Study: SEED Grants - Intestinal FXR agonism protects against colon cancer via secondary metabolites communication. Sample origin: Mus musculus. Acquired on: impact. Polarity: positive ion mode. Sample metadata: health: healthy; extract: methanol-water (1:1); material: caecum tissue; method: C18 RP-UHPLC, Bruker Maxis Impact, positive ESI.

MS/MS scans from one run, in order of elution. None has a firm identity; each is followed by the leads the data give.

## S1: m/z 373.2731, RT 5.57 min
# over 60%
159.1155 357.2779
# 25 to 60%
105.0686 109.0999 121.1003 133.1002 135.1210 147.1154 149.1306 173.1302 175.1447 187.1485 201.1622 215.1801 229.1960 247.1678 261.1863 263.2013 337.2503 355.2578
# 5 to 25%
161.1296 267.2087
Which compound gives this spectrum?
Composition C24H37O3+; not identified further.

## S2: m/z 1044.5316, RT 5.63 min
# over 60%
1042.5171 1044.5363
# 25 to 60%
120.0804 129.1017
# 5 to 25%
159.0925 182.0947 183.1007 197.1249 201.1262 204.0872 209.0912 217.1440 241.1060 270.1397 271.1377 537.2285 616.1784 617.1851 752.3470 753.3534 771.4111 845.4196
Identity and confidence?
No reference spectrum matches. No formula scored well. Small ions: 129.1017 C6H13N2O+, 120.0804 C8H10N+. Often a marker: 120.0804 (phenylalanine immonium); isomers are possible.

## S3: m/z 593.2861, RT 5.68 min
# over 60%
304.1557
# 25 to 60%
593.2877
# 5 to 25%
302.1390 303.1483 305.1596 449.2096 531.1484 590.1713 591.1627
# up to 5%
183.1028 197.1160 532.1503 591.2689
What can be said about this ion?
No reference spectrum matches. Ranked ion formulas (unconfirmed): C33H41N2O8+ (score 0.48, explains 66%).

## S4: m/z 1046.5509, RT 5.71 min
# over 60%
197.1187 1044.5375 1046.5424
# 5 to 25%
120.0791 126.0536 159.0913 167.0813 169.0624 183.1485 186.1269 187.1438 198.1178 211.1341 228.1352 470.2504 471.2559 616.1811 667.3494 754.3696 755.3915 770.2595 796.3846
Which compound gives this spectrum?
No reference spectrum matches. No formula scored well. Small ions: 167.0813 C8H11N2O2+, 159.0913 C10H11N2+. Often a marker: 159.0913 (tryptophan immonium); isomers are possible.

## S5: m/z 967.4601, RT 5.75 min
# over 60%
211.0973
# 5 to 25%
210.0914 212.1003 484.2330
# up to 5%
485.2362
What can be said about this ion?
Likely formula C28H29N5O3 ([2M+H]+, ion C56H59N10O6+). This ion alone may not settle the call. Estimated probability 0.71.
Peak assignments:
- 210.0914 C14H12NO+
- 211.0973 C12H11N4+
- 484.2330 C28H30N5O3+

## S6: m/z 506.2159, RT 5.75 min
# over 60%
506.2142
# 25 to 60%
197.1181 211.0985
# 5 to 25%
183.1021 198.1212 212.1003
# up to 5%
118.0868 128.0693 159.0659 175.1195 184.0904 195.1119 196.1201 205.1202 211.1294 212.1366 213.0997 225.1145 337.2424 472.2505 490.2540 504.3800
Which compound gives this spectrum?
Tentative composition C28H29N5NaO3+. This ion alone may not settle the call.

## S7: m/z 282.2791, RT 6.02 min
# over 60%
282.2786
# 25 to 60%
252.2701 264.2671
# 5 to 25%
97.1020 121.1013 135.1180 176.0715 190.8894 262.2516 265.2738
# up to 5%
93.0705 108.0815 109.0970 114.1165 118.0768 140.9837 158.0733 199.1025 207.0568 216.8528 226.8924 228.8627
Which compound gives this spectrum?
Composition C18H36NO+; not identified further.

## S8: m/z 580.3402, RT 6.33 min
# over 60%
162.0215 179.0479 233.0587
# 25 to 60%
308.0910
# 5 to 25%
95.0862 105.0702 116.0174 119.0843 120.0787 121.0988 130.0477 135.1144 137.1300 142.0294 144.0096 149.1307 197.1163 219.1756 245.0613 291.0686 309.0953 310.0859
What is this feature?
Tentatively CC(C)=CCCC(C)=CCCC(C)=CCCC(C)=CCSCC(NC(=O)CCC(N)C(=O)O)C(=O)NCC(=O)O or a related isomer (C30H49N3O6S, [M+H]+). Likely class: Carboxylic acids and derivatives. Estimated probability 0.59.
Peak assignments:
- 95.0862 C7H11+
- 105.0702 C8H9+
- 119.0843 C9H11+
- 162.0215 C5H8NO3S+
- 197.1163 C11H17O3+
- 245.0613 C12H11N3OS+•
- 291.0686 C15H15O4S+
Structure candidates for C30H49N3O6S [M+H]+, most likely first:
- CC(C)=CCCC(C)=CCCC(C)=CCCC(C)=CCSCC(NC(=O)CCC(N)C(=O)O)C(=O)NCC(=O)O: 0.59
- CC(C)=CCCC(C)=CCCC(C)=CCCC(C)=CCNC(CCC(=O)NC(CS)C(=O)NCC(=O)O)C(=O)O: 0.09
- something else: 0.32

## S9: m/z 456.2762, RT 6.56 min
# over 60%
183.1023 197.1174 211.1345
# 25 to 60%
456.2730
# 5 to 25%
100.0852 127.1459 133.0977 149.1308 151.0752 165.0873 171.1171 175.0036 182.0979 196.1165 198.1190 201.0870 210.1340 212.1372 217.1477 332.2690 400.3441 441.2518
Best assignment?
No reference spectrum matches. No formula scored well. Small ions: 151.0752 C9H11O2+.

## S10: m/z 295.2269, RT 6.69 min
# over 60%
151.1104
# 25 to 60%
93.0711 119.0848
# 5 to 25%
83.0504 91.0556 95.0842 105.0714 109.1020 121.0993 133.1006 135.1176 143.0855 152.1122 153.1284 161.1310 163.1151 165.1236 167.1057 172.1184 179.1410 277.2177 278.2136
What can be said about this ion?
Composition C18H31O3+; not identified further.

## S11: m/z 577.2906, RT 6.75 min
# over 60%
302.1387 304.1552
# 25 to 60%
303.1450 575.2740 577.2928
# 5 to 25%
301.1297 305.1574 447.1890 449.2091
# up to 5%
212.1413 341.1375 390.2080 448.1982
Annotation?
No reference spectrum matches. Ranked ion formulas (unconfirmed): C33H41N2O7+ (score 0.19, explains 80%).

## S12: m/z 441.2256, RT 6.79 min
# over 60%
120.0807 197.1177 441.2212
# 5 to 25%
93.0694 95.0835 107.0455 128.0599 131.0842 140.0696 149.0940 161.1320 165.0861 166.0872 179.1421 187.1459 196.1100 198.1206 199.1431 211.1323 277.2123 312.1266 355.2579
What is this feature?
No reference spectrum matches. No formula scored well. Small ions: 161.1320 C12H17+, 120.0807 C8H10N+, 93.0694 C7H9+. Often a marker: 120.0807 (phenylalanine immonium); isomers are possible.

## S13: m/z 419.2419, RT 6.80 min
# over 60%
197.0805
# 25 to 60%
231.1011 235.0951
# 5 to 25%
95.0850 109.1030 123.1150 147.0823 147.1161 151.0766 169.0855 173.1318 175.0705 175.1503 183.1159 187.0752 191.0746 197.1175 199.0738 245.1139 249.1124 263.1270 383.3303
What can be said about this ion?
Tentative composition C24H35O6+. Estimated probability 0.86.
Peak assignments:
- 95.0850 C7H11+
- 147.1161 C11H15+
- 169.0855 C9H13O3+
- 173.1318 C13H17+
- 183.1159 C14H15+
- 187.0752 C12H11O2+
- 197.0805 C10H13O4+
- 197.1175 C11H17O3+
- 231.1011 C14H15O3+
- 235.0951 C13H15O4+
- 249.1124 C14H17O4+
- 263.1270 C15H19O4+

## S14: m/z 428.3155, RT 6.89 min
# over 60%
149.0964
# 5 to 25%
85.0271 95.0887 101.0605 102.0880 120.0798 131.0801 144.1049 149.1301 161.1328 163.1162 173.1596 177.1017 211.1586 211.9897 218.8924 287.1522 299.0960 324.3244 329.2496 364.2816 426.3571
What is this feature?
Tentative composition C27H42NO3+. Estimated probability 0.86.
Peak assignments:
- 120.0798 C8H10N+
- 149.0964 C10H13O+
- 161.1328 C12H17+

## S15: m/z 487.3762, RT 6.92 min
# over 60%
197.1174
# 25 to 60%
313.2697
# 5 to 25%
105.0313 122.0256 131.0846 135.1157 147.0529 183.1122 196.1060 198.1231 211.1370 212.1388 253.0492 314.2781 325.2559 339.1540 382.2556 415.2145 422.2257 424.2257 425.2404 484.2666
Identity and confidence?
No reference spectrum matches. No formula scored well. Small ions: 131.0846 C10H11+.

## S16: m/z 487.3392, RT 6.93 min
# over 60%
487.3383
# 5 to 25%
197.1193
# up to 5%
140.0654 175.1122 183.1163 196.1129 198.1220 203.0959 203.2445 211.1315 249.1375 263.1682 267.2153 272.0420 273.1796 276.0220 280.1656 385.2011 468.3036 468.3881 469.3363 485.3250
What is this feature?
Tentative composition C30H47O5+. This scan alone may not settle the call.

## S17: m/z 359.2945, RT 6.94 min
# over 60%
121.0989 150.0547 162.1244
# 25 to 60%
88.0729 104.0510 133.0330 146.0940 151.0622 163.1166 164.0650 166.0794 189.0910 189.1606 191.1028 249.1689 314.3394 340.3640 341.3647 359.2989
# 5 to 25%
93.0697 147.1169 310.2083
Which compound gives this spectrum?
Composition C24H39O2+; not identified further. This scan alone may not settle the call.

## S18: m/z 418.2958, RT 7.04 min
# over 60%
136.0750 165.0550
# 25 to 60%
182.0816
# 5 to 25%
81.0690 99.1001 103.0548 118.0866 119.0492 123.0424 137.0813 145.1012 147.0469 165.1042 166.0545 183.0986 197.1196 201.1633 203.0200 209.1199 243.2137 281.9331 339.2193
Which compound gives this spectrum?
A weak lead: FA 16:1 amide of tyrosine, C25H39NO4, [M+H]+. Estimated probability 0.69.
Peak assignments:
- 81.0690 C6H9+
- 103.0548 C8H7+
- 118.0866 C5H12NO2+
- 119.0492 C8H7O+
- 136.0750 C8H10NO+
- 145.1012 C11H13+
- 165.0550 C9H9O3+
- 182.0816 C9H12NO3+
- 197.1196 C14H15N+•
- 201.1633 C15H21+
- 339.2193 C22H29NO2+•

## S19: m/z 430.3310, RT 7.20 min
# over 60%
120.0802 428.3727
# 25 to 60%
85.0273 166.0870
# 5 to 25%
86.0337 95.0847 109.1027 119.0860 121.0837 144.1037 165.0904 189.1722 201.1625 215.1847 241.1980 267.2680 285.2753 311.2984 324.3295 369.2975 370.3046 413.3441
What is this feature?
Composition C27H44NO3+; not identified further.

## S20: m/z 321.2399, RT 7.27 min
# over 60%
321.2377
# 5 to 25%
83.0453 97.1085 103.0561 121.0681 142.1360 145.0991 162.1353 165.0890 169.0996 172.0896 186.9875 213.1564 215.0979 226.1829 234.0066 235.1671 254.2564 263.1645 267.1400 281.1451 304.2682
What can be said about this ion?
Composition C18H34NaO3+; not identified further. This ion alone may not settle the call.

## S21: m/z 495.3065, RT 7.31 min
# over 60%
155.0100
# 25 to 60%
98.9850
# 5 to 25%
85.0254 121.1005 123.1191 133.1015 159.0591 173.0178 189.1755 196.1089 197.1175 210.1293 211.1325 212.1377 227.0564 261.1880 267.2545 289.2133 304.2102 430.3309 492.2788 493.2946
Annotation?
Tentative composition C24H48O8P+. This scan alone may not settle the call. Estimated probability 0.78.
Peak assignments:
- 121.1005 C9H13+
- 133.1015 C10H13+
- 155.0100 C3H8O5P+
- 197.1175 C11H17O3+
- 211.1325 C12H19O3+

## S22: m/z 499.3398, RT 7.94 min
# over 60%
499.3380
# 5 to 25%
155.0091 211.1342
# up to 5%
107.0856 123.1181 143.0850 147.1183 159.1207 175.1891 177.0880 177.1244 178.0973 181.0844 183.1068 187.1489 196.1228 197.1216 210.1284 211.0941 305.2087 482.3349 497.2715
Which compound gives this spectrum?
Tentative composition C24H52O8P+. This scan alone may not settle the call.
